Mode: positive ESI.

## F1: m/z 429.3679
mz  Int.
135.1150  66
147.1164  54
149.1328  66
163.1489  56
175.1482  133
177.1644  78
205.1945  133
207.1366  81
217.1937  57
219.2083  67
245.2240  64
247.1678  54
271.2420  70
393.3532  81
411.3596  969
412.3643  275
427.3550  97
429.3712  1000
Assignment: Ion formula probably C29H49O2+. A better scan would help confirm this. Eluted at 11.3 min.
Assigned peaks: 147.1164 C11H15+; 177.1644 C13H21+; 205.1945 C15H25+; 207.1366 C13H19O2+; 217.1937 C16H25+; 219.2083 C16H27+; 245.2240 C18H29+; 247.1678 C16H23O2+; 271.2420 C20H31+; 393.3532 C29H45+; 411.3596 C29H47O+; 429.3712 precursor
Chance of each structure for C29H48O2 [M+H]+: CCC(CCC(C)C1CCC2C3C(=O)C=C4CC(O)CCC4(C)C3CCC12C)C(C)C 9%; CCC(CCC(C)C1CCC2C3C(C=O)=C4CC(O)CCC4(C)C3CCC12C)C(C)C 5%; Stigmastane-3,6-dione, CCC(CCC(C)C1CCC2C3CC(=O)C4CC(=O)CCC4(C)C3CCC12C)C(C)C 3%; none of these 83%

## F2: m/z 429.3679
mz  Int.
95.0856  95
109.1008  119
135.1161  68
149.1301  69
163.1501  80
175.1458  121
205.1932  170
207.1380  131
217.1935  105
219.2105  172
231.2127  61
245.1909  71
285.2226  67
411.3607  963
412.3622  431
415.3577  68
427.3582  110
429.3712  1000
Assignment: Ion C29H49O2+, likely [M+H]+ of C29H48O2; structure open. A better scan would help confirm this. Eluted at 11.3 min.
Assigned peaks: 95.0856 C7H11+; 109.1008 C8H13+; 205.1932 C15H25+; 207.1380 C13H19O2+; 217.1935 C16H25+; 219.2105 C16H27+; 231.2127 C17H27+; 245.1909 C17H25O+; 285.2226 C20H29O+; 411.3607 C29H47O+; 415.3577 C28H47O2+; 429.3712 precursor

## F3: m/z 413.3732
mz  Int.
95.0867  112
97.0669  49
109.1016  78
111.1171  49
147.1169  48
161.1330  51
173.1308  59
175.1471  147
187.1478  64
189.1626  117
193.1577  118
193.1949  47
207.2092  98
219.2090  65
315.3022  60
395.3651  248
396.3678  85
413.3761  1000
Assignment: Neutral losses: H2O to 395.3651. Tentative formulas, best first: C24H49N2O3+, score 0.57; C29H49O+, score 0.43. Top candidate: [M+H]+ of C24H48N2O3. Under C24H49N2O3+: fragment formulas: 395.3651 C24H47N2O2+, 219.2090 C16H27+, 207.2092 C15H27+, 193.1949 C14H25+, 193.1577 C13H21O+, 189.1626 C14H21+, 187.1478 C14H19+, 173.1308 C13H17+, 147.1169 C11H15+, 111.1171 C8H15+, 109.1016 C8H13+, 95.0867 C7H11+. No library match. Eluted at 11.4 min.

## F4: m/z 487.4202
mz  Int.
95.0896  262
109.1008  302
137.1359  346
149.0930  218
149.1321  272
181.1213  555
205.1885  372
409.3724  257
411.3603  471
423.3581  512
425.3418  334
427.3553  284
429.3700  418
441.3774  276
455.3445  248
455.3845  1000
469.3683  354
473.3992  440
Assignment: Neutral losses: C2H6O to 441.3774, C6H6 to 409.3724. Formula: undetermined. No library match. Eluted at 11.5 min.

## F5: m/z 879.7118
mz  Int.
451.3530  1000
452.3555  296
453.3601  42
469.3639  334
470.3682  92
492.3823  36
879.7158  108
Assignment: Ion formula probably C58H96NaO4+. Eluted at 11.5 min.

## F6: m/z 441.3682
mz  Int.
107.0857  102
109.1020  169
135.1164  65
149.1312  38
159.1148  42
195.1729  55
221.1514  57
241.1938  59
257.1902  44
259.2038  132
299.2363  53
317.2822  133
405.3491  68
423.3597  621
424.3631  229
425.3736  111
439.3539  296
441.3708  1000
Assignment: Ion formula probably C30H49O2+. A better scan would help confirm this. Eluted at 11.5 min.
Assigned peaks: 107.0857 C8H11+; 109.1020 C8H13+; 159.1148 C12H15+; 195.1729 C13H23O+; 221.1514 C14H21O2+; 241.1938 C18H25+; 257.1902 C18H25O+; 259.2038 C18H27O+; 299.2363 C21H31O+; 317.2822 C22H37O+; 405.3491 C30H45+; 423.3597 C30H47O+; 441.3708 precursor

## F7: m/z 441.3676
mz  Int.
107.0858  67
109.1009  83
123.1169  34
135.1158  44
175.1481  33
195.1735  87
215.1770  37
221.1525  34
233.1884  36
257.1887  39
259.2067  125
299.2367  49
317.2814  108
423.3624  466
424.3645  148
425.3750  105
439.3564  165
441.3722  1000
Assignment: Ion formula C30H49O2+; adduct and structure open. A better scan would help confirm this. Eluted at 11.5 min.
Assigned peaks: 107.0858 C8H11+; 109.1009 C8H13+; 195.1735 C13H23O+; 215.1770 C16H23+; 221.1525 C14H21O2+; 233.1884 C16H25O+; 257.1887 C18H25O+; 259.2067 C18H27O+; 299.2367 C21H31O+; 317.2814 C22H37O+; 423.3624 C30H47O+; 441.3722 precursor

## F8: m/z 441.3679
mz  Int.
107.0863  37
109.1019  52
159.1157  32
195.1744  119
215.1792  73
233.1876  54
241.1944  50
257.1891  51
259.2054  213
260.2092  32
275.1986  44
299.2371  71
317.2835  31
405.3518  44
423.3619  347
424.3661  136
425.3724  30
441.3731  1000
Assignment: Ion formula C30H49O2+; adduct and structure open. A better scan would help confirm this. Eluted at 11.5 min.
Assigned peaks: 107.0863 C8H11+; 109.1019 C8H13+; 159.1157 C12H15+; 195.1744 C13H23O+; 215.1792 C16H23+; 233.1876 C16H25O+; 241.1944 C18H25+; 257.1891 C18H25O+; 259.2054 C18H27O+; 275.1986 C18H27O2+; 299.2371 C21H31O+; 317.2835 C22H37O+; 405.3518 C30H45+; 423.3619 C30H47O+; 441.3731 precursor

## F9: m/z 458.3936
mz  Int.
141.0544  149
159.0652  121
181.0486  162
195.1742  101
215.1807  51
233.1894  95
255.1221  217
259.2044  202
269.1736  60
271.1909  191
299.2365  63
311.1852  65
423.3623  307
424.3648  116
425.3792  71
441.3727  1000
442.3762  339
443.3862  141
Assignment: Ion C30H52NO2+, likely [M+NH4]+ of C30H48O2; structure open. A better scan would help confirm this. Eluted at 11.5 min.
Assigned peaks: 195.1742 C13H23O+; 215.1807 C16H23+; 233.1894 C16H25O+; 259.2044 C18H27O+; 299.2365 C21H31O+; 423.3623 C30H47O+; 441.3727 C30H49O2+

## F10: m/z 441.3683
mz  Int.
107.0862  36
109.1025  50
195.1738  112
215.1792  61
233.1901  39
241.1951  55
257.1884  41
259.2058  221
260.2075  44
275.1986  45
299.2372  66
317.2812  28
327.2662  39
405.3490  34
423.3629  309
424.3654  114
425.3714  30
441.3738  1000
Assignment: Ion C30H49O2+, likely [M+H]+ of C30H48O2; structure open. Likely class: Prenol lipids. A better scan would help confirm this. Eluted at 11.6 min.
Assigned peaks: 107.0862 C8H11+; 109.1025 C8H13+; 195.1738 C13H23O+; 215.1792 C16H23+; 233.1901 C16H25O+; 241.1951 C18H25+; 257.1884 C18H25O+; 259.2058 C18H27O+; 275.1986 C18H27O2+; 299.2372 C21H31O+; 317.2812 C22H37O+; 327.2662 C23H35O+; 405.3490 C30H45+; 423.3629 C30H47O+; 441.3738 precursor

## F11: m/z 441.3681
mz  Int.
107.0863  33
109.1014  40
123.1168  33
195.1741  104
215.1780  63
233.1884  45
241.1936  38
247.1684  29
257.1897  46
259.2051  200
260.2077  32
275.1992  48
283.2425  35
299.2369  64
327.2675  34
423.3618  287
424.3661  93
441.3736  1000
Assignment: Ion C30H49O2+, likely [M+H]+ of C30H48O2; structure open. A better scan would help confirm this. Eluted at 11.6 min.
Assigned peaks: 107.0863 C8H11+; 109.1014 C8H13+; 195.1741 C13H23O+; 215.1780 C16H23+; 233.1884 C16H25O+; 241.1936 C18H25+; 247.1684 C16H23O2+; 257.1897 C18H25O+; 259.2051 C18H27O+; 275.1992 C18H27O2+; 283.2425 C21H31+; 299.2369 C21H31O+; 327.2675 C23H35O+; 423.3618 C30H47O+; 441.3736 precursor

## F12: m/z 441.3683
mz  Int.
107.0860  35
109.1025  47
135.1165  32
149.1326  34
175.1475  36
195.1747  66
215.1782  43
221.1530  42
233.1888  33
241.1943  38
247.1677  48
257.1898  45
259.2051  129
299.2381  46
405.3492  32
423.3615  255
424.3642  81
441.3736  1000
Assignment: Ion C30H49O2+, likely [M+H]+ of C30H48O2; structure open. A better scan would help confirm this. Eluted at 11.6 min.
Assigned peaks: 107.0860 C8H11+; 109.1025 C8H13+; 195.1747 C13H23O+; 215.1782 C16H23+; 221.1530 C14H21O2+; 233.1888 C16H25O+; 241.1943 C18H25+; 247.1677 C16H23O2+; 257.1898 C18H25O+; 259.2051 C18H27O+; 299.2381 C21H31O+; 405.3492 C30H45+; 423.3615 C30H47O+; 441.3736 precursor

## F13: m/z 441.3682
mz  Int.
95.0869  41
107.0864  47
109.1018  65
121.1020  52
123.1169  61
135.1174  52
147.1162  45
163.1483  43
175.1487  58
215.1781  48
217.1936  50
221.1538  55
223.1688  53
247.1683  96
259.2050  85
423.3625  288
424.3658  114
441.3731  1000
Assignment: Ion formula probably C30H49O2+. Eluted at 11.6 min.
Assigned peaks: 95.0869 C7H11+; 107.0864 C8H11+; 109.1018 C8H13+; 147.1162 C11H15+; 215.1781 C16H23+; 217.1936 C16H25+; 221.1538 C14H21O2+; 223.1688 C14H23O2+; 247.1683 C16H23O2+; 259.2050 C18H27O+; 423.3625 C30H47O+; 441.3731 precursor
Chance of each structure: Protopanaxatriol, CC(C)=CCCC(C)(O)C1CCC2(C)C1C(O)CC1C3(C)CCC(O)C(C)(C)C3C(O)CC12C as [M+H-2H2O]+ 7%; Betulinaldehyde, C=C(C)C1CCC2(C=O)CCC3(C)C(CCC4C5(C)CCC(O)C(C)(C)C5CCC43C)C12 as [M+H]+ 5%; none of these 88%

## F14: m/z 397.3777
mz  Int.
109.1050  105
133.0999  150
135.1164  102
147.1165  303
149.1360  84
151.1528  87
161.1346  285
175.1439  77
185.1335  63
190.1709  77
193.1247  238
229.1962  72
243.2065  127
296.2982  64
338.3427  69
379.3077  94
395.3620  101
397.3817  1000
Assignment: Ion formula probably C29H49+. A better scan would help confirm this. Eluted at 11.6 min.

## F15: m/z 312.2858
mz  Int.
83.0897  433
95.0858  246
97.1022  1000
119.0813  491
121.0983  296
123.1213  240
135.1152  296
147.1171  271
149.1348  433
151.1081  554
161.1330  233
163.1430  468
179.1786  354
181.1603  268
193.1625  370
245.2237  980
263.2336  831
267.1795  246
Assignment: Ion formula probably C19H38NO2+. A better scan would help confirm this. Eluted at 11.6 min.

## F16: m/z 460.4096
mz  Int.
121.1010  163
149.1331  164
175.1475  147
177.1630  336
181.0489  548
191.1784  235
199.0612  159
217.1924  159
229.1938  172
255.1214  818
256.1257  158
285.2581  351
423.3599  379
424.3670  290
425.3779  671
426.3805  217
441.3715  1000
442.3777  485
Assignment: Formula: undetermined. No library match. Eluted at 11.6 min.

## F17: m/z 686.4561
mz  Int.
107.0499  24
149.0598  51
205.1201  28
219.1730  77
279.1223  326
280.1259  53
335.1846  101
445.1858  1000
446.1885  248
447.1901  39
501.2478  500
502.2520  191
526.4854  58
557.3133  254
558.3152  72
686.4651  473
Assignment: Ion formula probably C40H64NO8+. Eluted at 11.7 min.
Assigned peaks: 149.0598 C9H9O2+; 219.1730 C15H23O+; 279.1223 C15H19O5+; 335.1846 C19H27O5+; 445.1858 C24H29O8+; 501.2478 C28H37O8+; 557.3133 C32H45O8+; 686.4651 precursor
Chance of each structure for C40H60O8 [M+NH4]+: CC(C)(C)c1cc(CCC(=O)OCC2(COC(=O)CCc3cc(C(C)(C)C)c(O)c(C(C)(C)C)c3)COCOC2)cc(C(C)(C)C)c1O (in silico) 20%; none of these 80%

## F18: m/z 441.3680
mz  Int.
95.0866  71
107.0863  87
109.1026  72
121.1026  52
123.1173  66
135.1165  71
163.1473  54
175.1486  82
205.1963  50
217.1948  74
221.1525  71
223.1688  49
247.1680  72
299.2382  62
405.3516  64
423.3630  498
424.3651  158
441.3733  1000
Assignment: Ion formula C30H49O2+; adduct and structure open. A better scan would help confirm this. Eluted at 11.7 min.
Assigned peaks: 95.0866 C7H11+; 107.0863 C8H11+; 109.1026 C8H13+; 205.1963 C15H25+; 217.1948 C16H25+; 221.1525 C14H21O2+; 223.1688 C14H23O2+; 247.1680 C16H23O2+; 299.2382 C21H31O+; 405.3516 C30H45+; 423.3630 C30H47O+; 441.3733 precursor

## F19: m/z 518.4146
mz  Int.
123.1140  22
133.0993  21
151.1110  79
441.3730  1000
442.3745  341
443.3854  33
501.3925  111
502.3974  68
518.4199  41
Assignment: Ion C32H56NO4+, likely [M+NH4]+ of C32H52O4; structure open. A better scan would help confirm this. Eluted at 11.7 min.
Assigned peaks: 151.1110 C10H15O+; 441.3730 C30H49O2+; 501.3925 C32H53O4+; 518.4199 precursor

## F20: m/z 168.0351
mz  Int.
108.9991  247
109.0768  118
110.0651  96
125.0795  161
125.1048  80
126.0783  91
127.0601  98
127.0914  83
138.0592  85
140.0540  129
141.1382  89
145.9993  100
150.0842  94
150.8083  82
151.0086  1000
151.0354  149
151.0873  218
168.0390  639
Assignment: Neutral losses: NH3 to 151.0086. Formula: undetermined. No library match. Eluted at 11.7 min.

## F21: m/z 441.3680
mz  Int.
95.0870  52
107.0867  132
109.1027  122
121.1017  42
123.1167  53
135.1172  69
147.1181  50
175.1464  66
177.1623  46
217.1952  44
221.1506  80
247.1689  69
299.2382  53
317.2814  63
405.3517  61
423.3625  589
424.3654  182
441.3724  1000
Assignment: Ion formula probably C30H49O2+. Eluted at 11.7 min.
Assigned peaks: 95.0870 C7H11+; 107.0867 C8H11+; 109.1027 C8H13+; 147.1181 C11H15+; 177.1623 C13H21+; 217.1952 C16H25+; 221.1506 C14H21O2+; 247.1689 C16H23O2+; 299.2382 C21H31O+; 317.2814 C22H37O+; 405.3517 C30H45+; 423.3625 C30H47O+; 441.3724 precursor

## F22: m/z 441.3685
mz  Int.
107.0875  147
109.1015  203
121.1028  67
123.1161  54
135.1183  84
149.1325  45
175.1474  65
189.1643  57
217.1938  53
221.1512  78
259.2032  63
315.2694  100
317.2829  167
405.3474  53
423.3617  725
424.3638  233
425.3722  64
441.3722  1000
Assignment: Ion formula probably C30H49O2+. Eluted at 11.7 min.
Assigned peaks: 109.1015 C8H13+; 189.1643 C14H21+; 217.1938 C16H25+; 221.1512 C14H21O2+; 259.2032 C18H27O+; 315.2694 C22H35O+; 317.2829 C22H37O+; 405.3474 C30H45+; 423.3617 C30H47O+; 441.3722 precursor

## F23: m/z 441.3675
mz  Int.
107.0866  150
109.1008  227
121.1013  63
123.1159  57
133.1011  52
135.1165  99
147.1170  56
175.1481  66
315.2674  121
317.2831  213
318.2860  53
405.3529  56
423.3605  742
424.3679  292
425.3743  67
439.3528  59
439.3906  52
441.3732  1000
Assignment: Ion formula probably C30H49O2+. Eluted at 11.7 min.
Assigned peaks: 107.0866 C8H11+; 109.1008 C8H13+; 133.1011 C10H13+; 147.1170 C11H15+; 315.2674 C22H35O+; 317.2831 C22H37O+; 405.3529 C30H45+; 423.3605 C30H47O+; 441.3732 precursor

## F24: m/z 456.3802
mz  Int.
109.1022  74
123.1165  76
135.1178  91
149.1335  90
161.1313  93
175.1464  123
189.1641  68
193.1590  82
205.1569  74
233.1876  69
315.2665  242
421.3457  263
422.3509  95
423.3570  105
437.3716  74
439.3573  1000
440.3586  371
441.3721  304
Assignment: Neutral losses: H2O + NH3 to 421.3457. Tentative formulas, best first: C25H50N3O4+, score 0.62. Top candidate: [M+H]+ of C25H49N3O4. Under C25H50N3O4+: main product ions: 439.3573 C25H47N2O4+, 421.3457 C25H45N2O3+, 193.1590 C13H21O+, 189.1641 C14H21+, 109.1022 C8H13+. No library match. Eluted at 11.7 min.

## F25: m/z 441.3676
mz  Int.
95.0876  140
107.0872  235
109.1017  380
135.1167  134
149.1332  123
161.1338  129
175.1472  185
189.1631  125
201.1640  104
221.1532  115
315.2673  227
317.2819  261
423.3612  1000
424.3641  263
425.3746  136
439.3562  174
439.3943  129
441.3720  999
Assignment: Ion formula probably C30H49O2+. Eluted at 11.7 min.
Assigned peaks: 107.0872 C8H11+; 109.1017 C8H13+; 189.1631 C14H21+; 201.1640 C15H21+; 221.1532 C14H21O2+; 315.2673 C22H35O+; 317.2819 C22H37O+; 423.3612 C30H47O+; 441.3720 precursor

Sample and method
Source given for the study: eudicotyledons
Mass spectrometer: Maxis II q-TOF
Preparation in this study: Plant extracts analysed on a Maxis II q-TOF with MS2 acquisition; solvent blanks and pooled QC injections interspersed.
Study: Various plant parts
Keywords: Euphorbia, LC-MS
